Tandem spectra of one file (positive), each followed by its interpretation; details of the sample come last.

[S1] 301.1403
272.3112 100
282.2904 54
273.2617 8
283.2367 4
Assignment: Tentative composition C16H22NaO4+. Some main peaks are unassigned, so the spectrum may be mixed. RT 8.6 min.

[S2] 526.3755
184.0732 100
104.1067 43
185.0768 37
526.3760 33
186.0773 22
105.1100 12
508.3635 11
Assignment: The ion is C26H55NO7P+. Class: Glycerophospholipids. The selected precursor is its M+2 isotope peak. RT 9.1 min.

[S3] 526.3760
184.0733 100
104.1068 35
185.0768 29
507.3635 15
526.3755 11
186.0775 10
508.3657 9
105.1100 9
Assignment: The ion is C26H55NO7P+. Class: Glycerophospholipids. The selected precursor is its M+2 isotope peak. RT 8.9 min.

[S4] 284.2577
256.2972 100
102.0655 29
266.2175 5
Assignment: Tentative composition C17H34NO2+. Some main peaks are unassigned, so the spectrum may be mixed. RT 9.3 min.

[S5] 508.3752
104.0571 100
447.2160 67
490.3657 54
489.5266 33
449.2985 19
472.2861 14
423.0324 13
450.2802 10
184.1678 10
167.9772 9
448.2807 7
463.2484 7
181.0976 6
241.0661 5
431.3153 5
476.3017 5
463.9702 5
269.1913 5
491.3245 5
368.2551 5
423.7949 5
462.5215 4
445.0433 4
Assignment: Tentative composition C26H55NO6P+. A better scan would help confirm this. Some main peaks are unassigned, so the spectrum may be mixed. RT 8.4 min.

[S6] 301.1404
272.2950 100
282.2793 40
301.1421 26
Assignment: The ion is C16H22NaO4+. This ion alone may not settle the call. RT 8.8 min.

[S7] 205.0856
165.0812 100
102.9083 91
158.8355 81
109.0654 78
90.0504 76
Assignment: The ion is C12H13O3+. A better scan would help confirm this. RT 8.3 min.

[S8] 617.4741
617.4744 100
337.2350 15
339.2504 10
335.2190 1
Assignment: Tentative composition C36H66NaO6+. RT 8.4 min.
Peak assignments: 617.4744: C36H66NaO6+ (precursor); 339.2504: C18H36NaO4+; 337.2350: C18H34NaO4+; 335.2190: C18H32NaO4+

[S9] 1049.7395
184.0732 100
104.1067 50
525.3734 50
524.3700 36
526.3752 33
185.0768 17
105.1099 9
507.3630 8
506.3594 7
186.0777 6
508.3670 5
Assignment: Tentative composition C52H109N2O14P2+. The selected precursor is its M+2 isotope peak. RT 9.0 min.

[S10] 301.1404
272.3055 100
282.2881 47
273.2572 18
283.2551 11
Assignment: Tentative composition C16H22NaO4+. Some main peaks are unassigned, so the spectrum may be mixed. RT 8.8 min.

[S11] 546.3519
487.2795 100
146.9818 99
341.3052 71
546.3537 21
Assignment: Probably LPC 18:0, C26H54NO7P, as [M+Na]+. RT 8.6 min.
Peak assignments: 546.3537: C26H54NNaO7P+ (precursor); 487.2795: C23H45NaO7P+ (C3H9N lost); 341.3052: C21H41O3+; 146.9818: C2H5NaO4P+

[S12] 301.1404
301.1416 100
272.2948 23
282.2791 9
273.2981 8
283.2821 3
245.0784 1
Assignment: The ion is C16H22NaO4+. This ion alone may not settle the call. RT 8.3 min.

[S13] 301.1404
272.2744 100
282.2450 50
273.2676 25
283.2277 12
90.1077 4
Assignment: The ion is C16H22NaO4+. This ion alone may not settle the call. Some main peaks are unassigned, so the spectrum may be mixed. RT 8.3 min.

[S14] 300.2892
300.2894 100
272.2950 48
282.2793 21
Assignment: Likely formula C18H37NO2 ([M+H]+, ion C18H38NO2+). RT 8.8 min.
Peak assignments: 300.2894: C18H38NO2+ (precursor); 282.2793: C18H36NO+ (H2O lost); 272.2950: C17H38NO+ (CO lost)

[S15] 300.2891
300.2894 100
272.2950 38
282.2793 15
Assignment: Likely formula C18H37NO2 ([M+H]+, ion C18H38NO2+). RT 8.4 min.
Peak assignments: 300.2894: C18H38NO2+ (precursor); 282.2793: C18H36NO+ (H2O lost); 272.2950: C17H38NO+ (CO lost)

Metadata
Sample origin: Homo sapiens
Preparation in this study: Modified Folch chloroform/methanol extraction of 25 µL plasma; reversed-phase CSH C18 LC with positive ESI on an LTQ Orbitrap Velos; Agilent 6560 IM-QTOF also used.
Material: plasma
Method: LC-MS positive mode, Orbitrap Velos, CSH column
Extract: modified Folch chloroform/methanol
Title: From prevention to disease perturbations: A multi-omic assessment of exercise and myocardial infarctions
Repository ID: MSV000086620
